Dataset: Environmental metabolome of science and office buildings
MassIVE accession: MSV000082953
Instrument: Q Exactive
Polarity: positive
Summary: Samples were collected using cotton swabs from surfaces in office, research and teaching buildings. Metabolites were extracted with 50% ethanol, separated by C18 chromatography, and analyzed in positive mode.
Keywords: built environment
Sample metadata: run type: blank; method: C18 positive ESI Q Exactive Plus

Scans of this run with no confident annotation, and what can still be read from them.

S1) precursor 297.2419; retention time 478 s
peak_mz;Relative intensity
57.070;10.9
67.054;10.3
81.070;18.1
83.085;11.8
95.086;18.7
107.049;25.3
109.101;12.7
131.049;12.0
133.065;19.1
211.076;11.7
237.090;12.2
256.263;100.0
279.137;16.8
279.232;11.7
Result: Ion formula C18H33O3+; adduct and structure open.

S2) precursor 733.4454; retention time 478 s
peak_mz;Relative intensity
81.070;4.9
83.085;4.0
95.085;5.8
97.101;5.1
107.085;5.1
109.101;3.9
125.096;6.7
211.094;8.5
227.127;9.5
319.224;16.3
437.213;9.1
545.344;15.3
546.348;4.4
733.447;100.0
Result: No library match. No confident formula. Small ions: 125.096 C8H13O+, 109.101 C8H13+, 107.085 C8H11+, 97.101 C7H13+, 95.085 C7H11+, 83.085 C6H11+, 81.070 C6H9+.

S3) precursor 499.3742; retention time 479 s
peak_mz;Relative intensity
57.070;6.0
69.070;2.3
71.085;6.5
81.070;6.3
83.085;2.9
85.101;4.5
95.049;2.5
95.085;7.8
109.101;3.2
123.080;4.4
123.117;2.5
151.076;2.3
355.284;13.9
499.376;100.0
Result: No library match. Ranked ion formulas (unconfirmed): C27H51N2O6+ (score 0.42, explains 96%). Small ions: 151.076 C9H11O2+, 123.117 C9H15+, 123.080 C8H11O+, 109.101 C8H13+, 95.085 C7H11+, 95.049 C6H7O+, 85.101 C6H13+, 83.085 C6H11+, 81.070 C6H9+, 71.085 C5H11+, 69.070 C5H9+, 57.070 C4H9+.

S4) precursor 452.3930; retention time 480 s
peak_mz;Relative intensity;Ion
57.070;23.2;C4H9+
69.070;19.1;C5H9+
71.085;19.0;C5H11+
81.070;24.4;C6H9+
89.060;100.0;
95.085;31.1;C7H11+
97.065;23.1;C6H9O+
109.101;27.1;C8H13+
121.101;16.1;C9H13+
125.060;20.1;C7H9O2+
133.086;57.8;
135.117;15.1;C10H15+
239.149;74.1;C10H23O6+
435.322;14.3;
Result: Likely formula C24H50O6 ([M+NH4]+, ion C24H54NO6+). Class: Organooxygen compounds. A better scan would help confirm this. Estimated probability 0.85.
Structure candidates for C24H50O6 [M+NH4]+, most likely first: CCCCCCCCCCCCCCOCCOCCOCCOCCOCCO: 37% | other: 63%

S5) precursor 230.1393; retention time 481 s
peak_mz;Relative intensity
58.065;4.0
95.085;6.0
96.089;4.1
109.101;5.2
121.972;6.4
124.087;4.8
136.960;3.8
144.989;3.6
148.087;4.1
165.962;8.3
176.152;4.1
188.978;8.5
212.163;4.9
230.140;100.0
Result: Best ion formula, uncertain: C12H16N5+. The call may need more than this one scan.

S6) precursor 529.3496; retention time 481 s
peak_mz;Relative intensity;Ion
57.070;1.8;
67.054;1.9;
81.070;3.8;C6H9+
93.070;3.6;C7H9+
95.085;4.8;C7H11+
109.101;3.1;
125.096;3.2;
133.101;2.7;
135.117;3.5;
189.164;3.0;
233.115;26.5;C12H18NaO3+
319.224;88.6;C18H32NaO3+
320.228;6.0;
529.349;100.0;C30H50NaO6+ precursor
Result: Likely formula C30H50O6 ([M+Na]+, ion C30H50NaO6+). Estimated probability 0.81.

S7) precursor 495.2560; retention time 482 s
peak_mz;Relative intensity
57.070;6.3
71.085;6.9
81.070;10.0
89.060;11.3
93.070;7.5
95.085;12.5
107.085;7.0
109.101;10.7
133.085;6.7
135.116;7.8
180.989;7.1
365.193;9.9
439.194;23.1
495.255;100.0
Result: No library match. Ranked ion formulas (unconfirmed): C24H40NaO9+ (score 0.25, explains 95%). Precursor loses C4H8 to 439.194. Small ions: 135.116 C10H15+, 109.101 C8H13+, 107.085 C8H11+, 95.085 C7H11+, 93.070 C7H9+, 89.060 C4H9O2+, 81.070 C6H9+, 71.085 C5H11+, 57.070 C4H9+.

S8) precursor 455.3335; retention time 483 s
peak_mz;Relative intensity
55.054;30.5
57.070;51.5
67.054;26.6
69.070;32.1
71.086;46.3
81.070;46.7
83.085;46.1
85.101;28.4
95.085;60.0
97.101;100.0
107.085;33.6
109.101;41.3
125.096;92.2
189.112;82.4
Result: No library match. Ranked ion formulas (unconfirmed): C24H48NaO6+ (score 0.13, explains 97%). Small ions: 125.096 C8H13O+, 109.101 C8H13+, 107.085 C8H11+, 97.101 C7H13+, 95.085 C7H11+, 85.101 C6H13+, 83.085 C6H11+, 81.070 C6H9+, 71.086 C5H11+, 69.070 C5H9+, 67.054 C5H7+, 57.070 C4H9+, 55.054 C4H7+.

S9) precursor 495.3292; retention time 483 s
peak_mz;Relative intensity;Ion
57.070;6.6;C4H9+
71.086;6.4;C5H11+
81.070;5.5;C6H9+
83.085;4.5;C6H11+
89.060;16.2;
95.085;5.9;C7H11+
97.101;4.2;C7H13+
109.101;5.7;C8H13+
133.086;8.1;
177.112;3.7;
180.990;4.0;
365.193;7.6;C18H30NaO6+
439.192;10.3;
495.331;100.0;C26H48NaO7+ precursor
Result: Likely formula C26H48O7 ([M+Na]+, ion C26H48NaO7+). A better scan would help confirm this. Estimated probability 0.81.

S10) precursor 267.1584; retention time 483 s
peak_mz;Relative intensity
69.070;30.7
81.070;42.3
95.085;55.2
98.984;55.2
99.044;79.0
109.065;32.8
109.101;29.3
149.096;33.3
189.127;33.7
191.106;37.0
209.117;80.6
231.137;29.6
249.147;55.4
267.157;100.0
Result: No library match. No confident formula. Precursor loses H2O to 249.147, 2 H2O to 231.137. Small ions: 149.096 C10H13O+, 109.101 C8H13+, 109.065 C7H9O+, 99.044 C5H7O2+, 95.085 C7H11+, 81.070 C6H9+, 69.070 C5H9+.

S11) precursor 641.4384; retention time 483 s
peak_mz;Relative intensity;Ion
67.054;9.3;C5H7+
81.070;16.4;C6H9+
83.085;9.3;C6H11+
93.070;9.3;C7H9+
95.085;18.7;C7H11+
97.101;10.4;C7H13+
107.085;14.6;C8H11+
109.101;17.2;C8H13+
121.101;9.6;C9H13+
125.096;9.3;C8H13O+
283.263;19.1;C18H35O2+
435.321;9.7;
453.336;13.9;C30H45O3+
641.440;100.0;C39H61O7+ precursor
Result: Best ion formula, uncertain: C39H61O7+. Estimated probability 0.87.

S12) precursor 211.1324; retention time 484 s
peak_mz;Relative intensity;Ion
85.065;10.2;C5H9O+
95.085;10.2;C7H11+
99.044;23.0;C5H7O2+
105.033;26.2;C7H5O+
109.101;9.6;C8H13+
113.059;10.3;C6H9O2+ loss of C6H10O
133.101;12.5;C10H13+ loss of C2H6O3
149.060;48.4;C9H9O2+ loss of C3H10O
153.090;7.5;C9H13O2+ loss of C3H6O
170.096;100.0;
171.100;8.1;
175.111;7.5;C12H15O+ loss of 2 H2O
175.148;7.6;
193.122;10.4;C12H17O2+ loss of H2O
Result: Likely formula C12H18O3 ([M+H]+, ion C12H19O3+). Estimated probability 0.92.

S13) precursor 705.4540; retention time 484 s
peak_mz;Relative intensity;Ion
81.070;5.2;C6H9+
95.085;5.8;C7H11+
97.101;6.0;C7H13+
107.085;5.0;C8H11+
121.101;4.2;C9H13+
125.096;7.6;C8H13O+
189.112;5.4;C9H17O4+
211.094;4.7;C9H16NaO4+
227.127;6.5;C12H19O4+
319.223;8.5;C18H32NaO3+
409.220;6.7;C20H34NaO7+
517.352;11.2;C31H49O6+
545.343;6.0;C30H50NaO7+
705.454;100.0;C38H66NaO10+ precursor
Result: Best ion formula, uncertain: C38H66NaO10+. Estimated probability 0.59.

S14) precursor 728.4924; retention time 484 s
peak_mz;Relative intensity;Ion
67.054;21.5;C5H7+
81.070;23.3;C6H9+
83.085;25.5;C6H11+
95.085;26.0;C7H11+
97.101;38.7;C7H13+
107.085;22.4;C8H11+
109.101;25.8;C8H13+
125.096;58.7;C8H13O+
189.112;46.4;C9H17O4+
227.127;100.0;C12H19O4+
279.231;16.0;C18H31O2+
397.222;28.9;C21H33O7+
415.234;23.9;
523.363;32.0;C30H51O7+
Result: Best ion formula, uncertain: C39H70NO11+.

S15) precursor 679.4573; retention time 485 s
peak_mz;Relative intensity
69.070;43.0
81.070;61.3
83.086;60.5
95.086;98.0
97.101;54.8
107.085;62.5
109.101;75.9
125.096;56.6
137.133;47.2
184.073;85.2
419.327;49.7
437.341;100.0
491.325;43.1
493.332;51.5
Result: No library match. No confident formula. Small ions: 137.133 C10H17+, 125.096 C8H13O+, 109.101 C8H13+, 107.085 C8H11+, 97.101 C7H13+, 95.086 C7H11+, 83.086 C6H11+, 81.070 C6H9+, 69.070 C5H9+.

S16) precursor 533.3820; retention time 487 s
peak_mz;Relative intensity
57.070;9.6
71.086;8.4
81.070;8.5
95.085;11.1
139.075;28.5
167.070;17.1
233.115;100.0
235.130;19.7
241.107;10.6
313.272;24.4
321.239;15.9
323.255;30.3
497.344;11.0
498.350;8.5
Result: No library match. No confident formula. Small ions: 167.070 C9H11O3+, 95.085 C7H11+, 81.070 C6H9+, 71.086 C5H11+, 57.070 C4H9+.

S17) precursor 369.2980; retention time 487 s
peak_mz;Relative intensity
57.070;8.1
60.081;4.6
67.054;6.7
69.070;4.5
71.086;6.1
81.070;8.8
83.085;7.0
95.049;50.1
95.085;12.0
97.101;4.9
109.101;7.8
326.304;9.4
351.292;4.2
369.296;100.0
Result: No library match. No confident formula. Small ions: 109.101 C8H13+, 97.101 C7H13+, 95.085 C7H11+, 95.049 C6H7O+, 83.085 C6H11+, 81.070 C6H9+, 71.086 C5H11+, 69.070 C5H9+, 67.054 C5H7+, 60.081 C3H10N+, 57.070 C4H9+.

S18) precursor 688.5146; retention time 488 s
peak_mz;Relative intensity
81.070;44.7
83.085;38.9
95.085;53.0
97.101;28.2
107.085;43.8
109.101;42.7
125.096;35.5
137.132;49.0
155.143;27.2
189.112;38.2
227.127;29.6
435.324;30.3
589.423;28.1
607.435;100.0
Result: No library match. Ranked ion formulas (unconfirmed): C41H70NO7+ (score 0.59, explains 91%). If right, neutral C41H69NO7, [M+H]+. Assuming C41H70NO7+: main product ions: 607.435 C39H59O5+, 589.423 C39H57O4+, 227.127 C12H19O4+, 189.112 C9H17O4+, 155.143 C10H19O+, 137.132 C10H17+, 125.096 C8H13O+, 109.101 C8H13+, 107.085 C8H11+, 97.101 C7H13+, 95.085 C7H11+, 83.085 C6H11+, 81.070 C6H9+.

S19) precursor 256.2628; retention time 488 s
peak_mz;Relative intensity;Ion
57.070;9.3;C4H9+
60.045;13.4;C2H6NO+
67.054;3.9;C5H7+
69.070;11.1;C5H9+
81.070;11.9;C6H9+
83.085;10.0;C6H11+
89.059;8.8;
95.085;9.6;C7H11+
97.101;12.6;C7H13+
109.101;9.6;C8H13+
121.101;4.3;C9H13+
133.101;3.9;
239.147;6.7;
256.263;100.0;C16H34NO+ precursor
Result: Likely formula C16H33NO ([M+H]+, ion C16H34NO+). Estimated probability 0.79.

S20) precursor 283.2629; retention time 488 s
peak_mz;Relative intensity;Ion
57.070;41.1;C4H9+
69.070;41.7;C5H9+
71.085;40.7;C5H11+
81.070;41.1;C6H9+
83.085;48.8;C6H11+
89.060;100.0;
95.085;48.4;C7H11+
97.101;42.5;C7H13+
99.044;37.9;C5H7O2+
133.086;44.8;
135.117;39.0;C10H15+
231.899;36.8;
265.143;40.8;
283.263;65.6;C18H35O2+ precursor
Result: Tentatively the lipid FA 16:1 ethyl ester (C18H34O2, [M+H]+). Estimated probability 0.55.

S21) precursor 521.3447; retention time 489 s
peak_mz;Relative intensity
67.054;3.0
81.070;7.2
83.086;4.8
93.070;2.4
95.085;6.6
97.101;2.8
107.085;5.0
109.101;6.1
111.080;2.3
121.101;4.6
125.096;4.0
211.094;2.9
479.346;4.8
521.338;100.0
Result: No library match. Ranked ion formulas (unconfirmed): C28H50NaO7+ (score 0.16, explains 90%). Small ions: 125.096 C8H13O+, 121.101 C9H13+, 111.080 C7H11O+, 109.101 C8H13+, 107.085 C8H11+, 97.101 C7H13+, 95.085 C7H11+, 93.070 C7H9+, 83.086 C6H11+, 81.070 C6H9+, 67.054 C5H7+.

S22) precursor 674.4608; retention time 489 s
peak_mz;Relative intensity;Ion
81.070;52.7;C6H9+
83.085;44.9;C6H11+
93.070;49.4;C7H9+
95.085;94.8;C7H11+
97.101;47.0;C7H13+
107.085;54.8;C8H11+
109.101;61.7;C8H13+
125.096;50.3;C8H13O+
163.111;44.9;C11H15O+
227.126;37.7;C12H19O4+
267.122;78.7;C14H19O5+
323.185;90.1;C18H27O5+
451.320;41.1;C30H43O3+
639.424;100.0;C39H59O7+ loss of H2O + NH3
Result: Best ion formula, uncertain: C39H64NO8+. Estimated probability 0.58.

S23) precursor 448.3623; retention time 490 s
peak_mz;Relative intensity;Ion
57.070;36.2;C4H9+
69.070;32.6;C5H9+
70.071;32.4;
81.070;63.6;C6H9+
93.070;35.6;C7H9+
95.086;63.4;C7H11+
109.101;32.1;C8H13+
135.117;28.6;C10H15+
171.138;61.5;C10H19O2+
180.990;55.9;
234.999;86.8;
262.995;100.0;
321.239;85.3;
322.243;52.4;
Result: Best ion formula, uncertain: C24H50NO6+. This ion alone may not settle the call. Estimated probability 0.71.

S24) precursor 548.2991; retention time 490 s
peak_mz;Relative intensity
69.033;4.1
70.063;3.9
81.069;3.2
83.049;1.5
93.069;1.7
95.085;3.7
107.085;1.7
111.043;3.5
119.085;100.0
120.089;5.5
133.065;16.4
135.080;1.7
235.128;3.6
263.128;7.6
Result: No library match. Ranked ion formulas (unconfirmed): C33H42NO6+ (score 0.21, explains 83%). Small ions: 119.085 C9H11+.

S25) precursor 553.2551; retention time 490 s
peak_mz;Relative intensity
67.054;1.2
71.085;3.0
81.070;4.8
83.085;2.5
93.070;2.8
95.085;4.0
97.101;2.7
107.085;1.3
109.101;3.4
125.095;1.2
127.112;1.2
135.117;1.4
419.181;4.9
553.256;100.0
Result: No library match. No confident formula. Small ions: 135.117 C10H15+, 127.112 C8H15O+, 125.095 C8H13O+, 109.101 C8H13+, 107.085 C8H11+, 97.101 C7H13+, 95.085 C7H11+, 93.070 C7H9+, 83.085 C6H11+, 81.070 C6H9+, 71.085 C5H11+, 67.054 C5H7+.

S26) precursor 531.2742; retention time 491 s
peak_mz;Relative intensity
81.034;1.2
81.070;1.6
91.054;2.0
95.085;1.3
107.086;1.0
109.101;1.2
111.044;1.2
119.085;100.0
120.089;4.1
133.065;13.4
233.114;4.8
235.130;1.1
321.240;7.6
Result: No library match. Ranked ion formulas (unconfirmed): C28H44NaO6S+ (score 0.31, explains 93%). Small ions: 119.085 C9H11+.

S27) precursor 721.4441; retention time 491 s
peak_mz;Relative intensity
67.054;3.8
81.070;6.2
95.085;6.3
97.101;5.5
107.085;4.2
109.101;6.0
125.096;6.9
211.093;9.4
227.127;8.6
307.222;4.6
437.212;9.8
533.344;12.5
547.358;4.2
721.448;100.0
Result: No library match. No confident formula. Small ions: 125.096 C8H13O+, 109.101 C8H13+, 107.085 C8H11+, 97.101 C7H13+, 95.085 C7H11+, 81.070 C6H9+, 67.054 C5H7+.

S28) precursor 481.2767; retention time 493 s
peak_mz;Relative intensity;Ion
55.055;4.8;C4H7+
67.054;5.7;C5H7+
69.070;4.9;C5H9+
81.070;8.3;C6H9+
83.085;7.9;C6H11+
95.085;7.4;C7H11+
97.101;10.7;C7H13+
107.085;4.9;C8H11+
121.101;4.8;C9H13+
125.096;11.5;C8H13O+
135.117;4.9;C10H15+
189.112;7.7;C9H17O4+
425.213;4.7;C20H34NaO8+ loss of C4H8
481.276;100.0;C24H42NaO8+ precursor
Result: Likely formula C24H42O8 ([M+Na]+, ion C24H42NaO8+). Class: Carboxylic acids and derivatives. This ion alone may not settle the call. Estimated probability 0.90.

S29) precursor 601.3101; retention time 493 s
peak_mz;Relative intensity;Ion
177.029;4.8;C4H11NaO4P+
179.068;18.0;C8H12NaO3+
213.028;5.3;C7H11NaO4P+
259.034;21.8;C8H13NaO6P+
315.096;40.4;C12H21NaO6P+
316.100;2.9;
443.180;5.7;C19H33NaO8P+
471.174;6.6;C20H33NaO9P+
499.242;17.8;C23H41NaO8P+
500.246;2.4;
501.258;2.7;C23H43NaO8P+
527.237;14.4;C24H41NaO9P+ loss of C4H10O
545.248;8.9;C24H43NaO10P+ loss of C4H8
601.310;100.0;C28H51NaO10P+ precursor
Result: Likely formula C28H51O10P ([M+Na]+, ion C28H51NaO10P+). Estimated probability 0.84.
